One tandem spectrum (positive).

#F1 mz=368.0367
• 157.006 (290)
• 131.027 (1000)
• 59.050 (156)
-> Likely formula C14H13N3O5S2 ([M+H]+, ion C14H14N3O5S2+). Eluted at 2.1 min.
Annotated peaks: 59.050 = C3H7O+ | 131.027 = C4H7N2OS+ | 157.006 = C5H5N2O2S+
Candidates for C14H13N3O5S2 [M+H]+, with the chance of each: 5'-hydroxymethyl-5'-desmethylmeloxicam, CN1C(C(=O)Nc2ncc(CO)s2)=C(O)c2ccccc2S1(=O)=O 0.42 | CN1C(C(=O)Nc2ncc(CO)s2)C(=O)c2ccccc2S1(=O)=O (in silico) 0.05 | COC1=C(C(=O)Nc2ncc(CO)s2)NS(=O)(=O)c2ccccc21 (in silico) 0.03 | other 0.50

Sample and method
Instrument: Q Exactive
Study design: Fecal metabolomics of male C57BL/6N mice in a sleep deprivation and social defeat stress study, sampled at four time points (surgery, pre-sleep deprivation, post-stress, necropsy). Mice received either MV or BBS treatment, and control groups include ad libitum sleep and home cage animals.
Run type: blank
Method: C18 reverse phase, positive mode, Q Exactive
Data set: ONR Primary - Stool
MassIVE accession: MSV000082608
